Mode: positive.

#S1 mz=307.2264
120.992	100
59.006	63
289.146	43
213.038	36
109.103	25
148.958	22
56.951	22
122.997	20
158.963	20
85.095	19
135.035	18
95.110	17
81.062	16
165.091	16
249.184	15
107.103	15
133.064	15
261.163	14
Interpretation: Tentative composition C19H31O3+. Elutes at 11.9 min.

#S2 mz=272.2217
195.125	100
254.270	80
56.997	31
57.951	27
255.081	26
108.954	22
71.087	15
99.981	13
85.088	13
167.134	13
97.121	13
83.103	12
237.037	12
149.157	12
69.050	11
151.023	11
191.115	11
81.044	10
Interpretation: No confident match or formula. Elutes at 11.8 min.

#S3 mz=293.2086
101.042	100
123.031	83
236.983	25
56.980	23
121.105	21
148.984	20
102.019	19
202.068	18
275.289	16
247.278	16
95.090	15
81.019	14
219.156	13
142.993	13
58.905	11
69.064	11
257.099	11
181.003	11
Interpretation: Tentative composition C16H30NaO3+. This ion alone may not settle the call. Some main peaks are unassigned, so the spectrum may be mixed. Elutes at 11.9 min.

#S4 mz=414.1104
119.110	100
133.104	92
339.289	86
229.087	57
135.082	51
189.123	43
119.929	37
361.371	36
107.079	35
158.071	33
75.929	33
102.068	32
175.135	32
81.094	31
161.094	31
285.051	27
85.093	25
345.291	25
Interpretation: No confident match or formula. Elutes at 11.9 min.

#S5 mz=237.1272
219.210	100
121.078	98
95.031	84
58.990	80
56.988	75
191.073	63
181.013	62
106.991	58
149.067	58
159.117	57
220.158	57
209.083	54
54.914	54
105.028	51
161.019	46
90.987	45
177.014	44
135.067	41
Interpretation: Unknown. Elutes at 11.9 min.

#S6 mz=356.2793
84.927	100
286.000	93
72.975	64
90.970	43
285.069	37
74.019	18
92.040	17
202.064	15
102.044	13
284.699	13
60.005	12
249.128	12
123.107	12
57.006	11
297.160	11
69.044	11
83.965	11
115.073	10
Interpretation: No confident match or formula. Elutes at 11.9 min.

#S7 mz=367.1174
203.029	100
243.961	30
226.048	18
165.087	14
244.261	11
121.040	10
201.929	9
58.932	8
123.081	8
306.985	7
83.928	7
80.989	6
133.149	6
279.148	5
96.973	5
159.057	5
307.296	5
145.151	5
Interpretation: Tentative composition C21H19O6+. Some main peaks are unassigned, so the spectrum may be mixed. Elutes at 11.8 min.

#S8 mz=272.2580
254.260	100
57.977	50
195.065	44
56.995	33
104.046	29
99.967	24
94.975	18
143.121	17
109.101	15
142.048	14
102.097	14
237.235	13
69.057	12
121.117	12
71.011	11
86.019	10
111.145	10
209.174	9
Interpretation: Tentative composition C16H34NO2+. Some main peaks are unassigned, so the spectrum may be mixed. Elutes at 11.9 min.

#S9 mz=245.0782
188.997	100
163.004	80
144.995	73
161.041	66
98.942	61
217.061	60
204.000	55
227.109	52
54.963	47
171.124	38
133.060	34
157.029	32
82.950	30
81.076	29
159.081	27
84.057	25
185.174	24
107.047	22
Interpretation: Tentative composition C12H14NaO4+. Some main peaks are unassigned, so the spectrum may be mixed. Elutes at 11.8 min.

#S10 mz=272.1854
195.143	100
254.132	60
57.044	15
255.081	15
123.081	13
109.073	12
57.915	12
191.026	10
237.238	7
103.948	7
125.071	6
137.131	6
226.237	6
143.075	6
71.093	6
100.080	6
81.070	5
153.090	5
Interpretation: Not annotated. Elutes at 11.8 min.

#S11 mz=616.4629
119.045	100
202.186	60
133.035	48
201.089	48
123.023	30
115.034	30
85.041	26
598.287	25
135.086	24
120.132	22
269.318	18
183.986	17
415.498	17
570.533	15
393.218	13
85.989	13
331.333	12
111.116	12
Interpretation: Unassigned. Elutes at 11.9 min.

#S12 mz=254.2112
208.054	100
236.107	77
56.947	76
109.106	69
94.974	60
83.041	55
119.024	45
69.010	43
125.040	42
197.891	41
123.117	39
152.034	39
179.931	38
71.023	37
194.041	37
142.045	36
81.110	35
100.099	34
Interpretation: Tentative composition C15H28NO2+. This scan alone may not settle the call. Elutes at 11.8 min.

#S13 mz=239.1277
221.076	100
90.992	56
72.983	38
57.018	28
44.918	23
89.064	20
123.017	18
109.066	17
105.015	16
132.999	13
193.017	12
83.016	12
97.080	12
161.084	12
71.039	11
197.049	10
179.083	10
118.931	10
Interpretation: Unknown. Elutes at 11.8 min.

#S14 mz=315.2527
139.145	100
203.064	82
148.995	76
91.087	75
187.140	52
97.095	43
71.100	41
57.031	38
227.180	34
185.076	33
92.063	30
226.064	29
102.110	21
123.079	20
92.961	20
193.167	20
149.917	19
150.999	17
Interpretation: Composition C18H35O4+; not identified further. This scan alone may not settle the call. Some main peaks are unassigned, so the spectrum may be mixed. Elutes at 11.8 min.

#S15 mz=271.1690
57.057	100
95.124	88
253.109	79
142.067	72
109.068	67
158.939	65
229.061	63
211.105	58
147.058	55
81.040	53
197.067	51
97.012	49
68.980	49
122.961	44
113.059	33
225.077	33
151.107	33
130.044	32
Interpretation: No annotation. Elutes at 11.8 min.

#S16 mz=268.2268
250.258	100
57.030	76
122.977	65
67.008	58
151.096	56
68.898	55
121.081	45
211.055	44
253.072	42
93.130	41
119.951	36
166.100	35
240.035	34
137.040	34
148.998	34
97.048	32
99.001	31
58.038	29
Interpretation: Tentative composition C16H30NO2+. Elutes at 11.9 min.

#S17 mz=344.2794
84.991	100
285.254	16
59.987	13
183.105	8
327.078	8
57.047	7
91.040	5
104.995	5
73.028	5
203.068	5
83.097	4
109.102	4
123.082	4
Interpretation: Tentative composition C19H38NO4+. (p = 0.80). Elutes at 11.9 min.
Fragment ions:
- 73.028: C3H5O2+
- 84.991: C3HO3+

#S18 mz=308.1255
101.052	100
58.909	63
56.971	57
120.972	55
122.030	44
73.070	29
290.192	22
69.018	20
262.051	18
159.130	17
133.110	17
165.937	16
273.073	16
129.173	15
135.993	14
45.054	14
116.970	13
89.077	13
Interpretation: Composition C17H19NNaO3+; not identified further. This ion alone may not settle the call. Some main peaks are unassigned, so the spectrum may be mixed. Elutes at 11.8 min.

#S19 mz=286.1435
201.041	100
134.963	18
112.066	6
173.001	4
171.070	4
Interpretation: Tentative composition C17H20NO3+. (p = 0.65). Elutes at 11.9 min.
Fragment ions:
- 201.041: C11H7NO3+•

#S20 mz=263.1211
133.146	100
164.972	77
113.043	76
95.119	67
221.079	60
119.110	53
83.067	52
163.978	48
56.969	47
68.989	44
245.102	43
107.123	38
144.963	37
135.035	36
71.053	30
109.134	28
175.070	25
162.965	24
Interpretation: Unknown. Elutes at 11.8 min.

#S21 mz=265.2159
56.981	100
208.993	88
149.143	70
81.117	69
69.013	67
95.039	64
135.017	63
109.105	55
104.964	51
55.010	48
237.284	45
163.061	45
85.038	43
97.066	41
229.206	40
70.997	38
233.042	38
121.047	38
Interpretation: No annotation. Elutes at 11.9 min.

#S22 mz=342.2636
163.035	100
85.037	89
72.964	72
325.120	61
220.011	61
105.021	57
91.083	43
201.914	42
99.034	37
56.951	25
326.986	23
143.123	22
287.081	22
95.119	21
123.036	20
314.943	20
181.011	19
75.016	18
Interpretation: Composition C19H36NO4+; not identified further. This scan alone may not settle the call. Some main peaks are unassigned, so the spectrum may be mixed. Elutes at 11.9 min.

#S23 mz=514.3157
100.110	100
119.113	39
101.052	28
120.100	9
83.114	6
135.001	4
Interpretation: Tentative composition C30H44NO6+. This scan alone may not settle the call. Some main peaks are unassigned, so the spectrum may be mixed. Elutes at 11.9 min.

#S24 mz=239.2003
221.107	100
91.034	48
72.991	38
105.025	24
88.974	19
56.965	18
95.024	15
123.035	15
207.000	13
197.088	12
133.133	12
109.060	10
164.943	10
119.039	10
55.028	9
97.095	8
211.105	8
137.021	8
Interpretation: No confident match or formula. Elutes at 11.9 min.

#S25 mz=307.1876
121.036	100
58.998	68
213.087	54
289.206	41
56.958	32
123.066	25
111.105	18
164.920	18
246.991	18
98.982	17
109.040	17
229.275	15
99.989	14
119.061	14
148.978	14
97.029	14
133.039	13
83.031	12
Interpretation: No confident match or formula. Elutes at 11.9 min.

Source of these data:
Sample origin: Homo sapiens
Acquired on: Orbitrap Eclipse
Study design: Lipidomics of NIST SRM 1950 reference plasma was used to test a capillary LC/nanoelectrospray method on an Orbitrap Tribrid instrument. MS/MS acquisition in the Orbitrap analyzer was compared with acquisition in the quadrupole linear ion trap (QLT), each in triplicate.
Method: MS/MS in quadrupole linear ion trap
Material: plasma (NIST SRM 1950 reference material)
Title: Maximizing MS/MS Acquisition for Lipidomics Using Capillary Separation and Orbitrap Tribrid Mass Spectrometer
